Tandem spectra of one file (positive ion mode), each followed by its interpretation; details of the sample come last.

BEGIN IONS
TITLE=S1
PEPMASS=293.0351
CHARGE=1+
55.0538 5 C4H7+
56.9645 12
67.0539 10 C5H7+
69.0694 9 C5H9+
71.0851 7 C5H11+
79.0535 5 C6H7+
81.0691 10 C6H9+
83.0849 5 C6H11+
84.9591 5
93.0691 7 C7H9+ (loss of C3H5ClN2O4S)
95.0483 7 C6H7O+ (loss of C4H7ClN2O3S)
95.0849 13 C7H11+ (loss of C3H3ClN2O4S)
97.0643 5 C6H9O+ (loss of C4H5ClN2O3S)
97.1010 5 C7H13+ (loss of C3HClN2O4S)
98.9745 6
99.0800 6 C6H11O+ (loss of C4H3ClN2O3S)
109.1009 6 C8H13+ (loss of C2HClN2O4S)
121.1001 6 C9H13+ (loss of CHClN2O4S)
123.0241 5
134.0598 9 C8H8NO+ (loss of C2H6ClNO3S)
135.0670 6
149.0227 9 C8H5O3+ (loss of C2H9ClN2OS)
170.0360 17 C8H9ClNO+ (loss of C2H5NO3S)
188.9558 6
196.0534 5
206.9653 7
213.0780 100 C10H14ClN2O+ (loss of SO3)
293.0336 7 precursor
END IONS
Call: Ion formula probably C10H14ClN2O4S+. Retention time: 4.3 min.
Chance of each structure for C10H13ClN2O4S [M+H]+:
- O=S(=O)(O)Oc1cc(N2CCNCC2)ccc1Cl (in silico): 0.11
- O=S(=O)(O)Oc1ccc(N2CCNCC2)cc1Cl (in silico): 0.03
- none of these: 0.86

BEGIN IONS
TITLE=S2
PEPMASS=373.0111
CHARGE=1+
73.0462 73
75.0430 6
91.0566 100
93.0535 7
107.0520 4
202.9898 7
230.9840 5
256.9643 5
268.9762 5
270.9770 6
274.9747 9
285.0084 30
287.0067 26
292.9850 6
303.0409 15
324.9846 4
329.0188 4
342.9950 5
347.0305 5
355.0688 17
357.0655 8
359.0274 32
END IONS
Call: Fragments with one fitting formula: 93.0535 C3H9O3+, 75.0430 C3H7O2+. Retention time: 4.4 min.

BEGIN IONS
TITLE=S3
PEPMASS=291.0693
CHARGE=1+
50.9551 5
56.9645 9
65.8981 7
84.9594 12
84.9741 7
95.0846 9 C7H11+ (loss of C3HN4NaO5)
119.9069 5
158.9272 11
159.0270 100 C5H4N4NaO+ (loss of C5H8O4)
186.9210 6
204.9330 10
END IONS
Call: [M+Na]+ of C10H12N4O5; best candidate, uncertain: Inosine, O=c1nc[nH]c2c1ncn2C1OC(CO)C(O)C1O. This ion alone may not settle the call. Retention time: 4.2 min.

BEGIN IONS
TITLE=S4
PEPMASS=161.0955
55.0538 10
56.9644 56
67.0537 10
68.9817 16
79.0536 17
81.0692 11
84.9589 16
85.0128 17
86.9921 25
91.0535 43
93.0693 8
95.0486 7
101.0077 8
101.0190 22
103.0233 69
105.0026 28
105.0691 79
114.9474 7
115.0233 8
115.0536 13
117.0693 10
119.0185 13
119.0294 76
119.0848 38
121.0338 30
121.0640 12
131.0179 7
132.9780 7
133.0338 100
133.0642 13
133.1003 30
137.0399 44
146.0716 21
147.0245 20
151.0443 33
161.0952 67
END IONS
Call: Composition C11H13O+; not identified further. This scan alone may not settle the call. Much of the strong signal is not assigned to this ion. Retention time: 4.2 min.

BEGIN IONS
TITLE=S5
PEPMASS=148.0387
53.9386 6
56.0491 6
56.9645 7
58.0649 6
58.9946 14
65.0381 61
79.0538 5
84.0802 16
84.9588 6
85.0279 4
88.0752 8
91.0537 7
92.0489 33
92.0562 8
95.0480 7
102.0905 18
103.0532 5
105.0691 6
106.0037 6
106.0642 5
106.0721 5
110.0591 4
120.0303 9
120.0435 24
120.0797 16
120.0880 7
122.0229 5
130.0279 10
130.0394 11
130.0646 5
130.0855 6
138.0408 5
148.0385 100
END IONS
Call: Composition C8H6NO2+; not identified further. Retention time: 4.3 min.

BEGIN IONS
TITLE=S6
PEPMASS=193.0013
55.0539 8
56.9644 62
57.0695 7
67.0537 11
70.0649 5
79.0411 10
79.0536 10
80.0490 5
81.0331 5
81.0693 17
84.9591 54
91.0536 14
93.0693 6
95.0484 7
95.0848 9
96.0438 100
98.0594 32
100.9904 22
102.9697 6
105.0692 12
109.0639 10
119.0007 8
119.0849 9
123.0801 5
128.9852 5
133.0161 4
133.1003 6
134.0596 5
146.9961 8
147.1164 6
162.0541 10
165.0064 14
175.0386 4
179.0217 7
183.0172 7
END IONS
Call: Probably not a sample metabolite as such: calcium adduct ion, CaC4H9O6+. Retention time: 4.4 min.

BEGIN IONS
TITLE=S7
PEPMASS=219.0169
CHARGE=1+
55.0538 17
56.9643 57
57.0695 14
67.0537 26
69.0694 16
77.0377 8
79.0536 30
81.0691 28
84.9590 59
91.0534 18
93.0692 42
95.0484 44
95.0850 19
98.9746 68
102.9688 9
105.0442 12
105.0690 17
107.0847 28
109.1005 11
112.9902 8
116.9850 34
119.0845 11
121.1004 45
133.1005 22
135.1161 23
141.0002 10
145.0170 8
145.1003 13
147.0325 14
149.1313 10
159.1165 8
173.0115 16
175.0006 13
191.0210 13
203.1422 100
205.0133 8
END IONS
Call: Mass differences fit CO to 191.0210, CH2O2 to 173.0115, C6H10O5 to 56.9643. Fragments with one fitting formula: 105.0442 C6H5N2+, 67.0537 C5H7+, 55.0538 C4H7+. Retention time: 4.4 min.

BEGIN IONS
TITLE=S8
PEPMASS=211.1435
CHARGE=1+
55.0540 3 C4H7+ (loss of C7H12N2O2)
56.9644 11
57.0696 5 C4H9+ (loss of C7H10N2O2)
67.0537 7 C5H7+ (loss of C6H12N2O2)
70.0646 49 C4H8N+ (loss of C7H11NO2)
72.0439 3 C3H6NO+ (loss of C8H13NO)
79.0536 4 C6H7+ (loss of C5H12N2O2)
81.0694 5 C6H9+ (loss of C5H10N2O2)
84.9592 10
86.0957 7 C5H12N+ (loss of C6H7NO2)
91.0535 3 C7H7+ (loss of C4H12N2O2)
95.0847 6 C7H11+ (loss of C4H8N2O2)
98.0595 3 C5H8NO+ (loss of C6H11NO)
112.0750 3 C6H10NO+ (loss of C5H9NO)
114.0909 7 C6H12NO+ (loss of C5H7NO)
130.9324 3
134.0595 6 C8H8NO+ (loss of C3H11NO)
134.0948 4 C9H12N+ (loss of C2H7NO2)
138.1272 8 C9H16N+ (loss of C2H3NO2)
139.1223 3 C8H15N2+ (loss of C3H4O2)
148.1118 2 C10H14N+ (loss of CH5NO2)
152.0697 10 C8H10NO2+ (loss of C3H9N)
154.0737 3
155.0849 4
169.1000 5
183.1489 6 C10H19N2O+ (loss of CO)
195.0979 3
211.1439 100 precursor
END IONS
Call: [M+H]+ of C11H18N2O2; probably Cyclo(proline-leucine), CC(C)CC1NC(=O)C2CCCN2C1=O or a near isomer. Class: Carboxylic acids and derivatives. Retention time: 4.5 min.
Chance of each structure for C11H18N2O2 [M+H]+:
- Cyclo(proline-leucine), CC(C)CC1NC(=O)C2CCCN2C1=O: 0.37
- none of these: 0.63

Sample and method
Species: Homo sapiens
Acquired on: Orbitrap Fusion Lumos
This injection: material: plasma (NIST SRM 1950); method: C18 HSS T3, positive mode; extract: cold ethanol protein precipitation
Study: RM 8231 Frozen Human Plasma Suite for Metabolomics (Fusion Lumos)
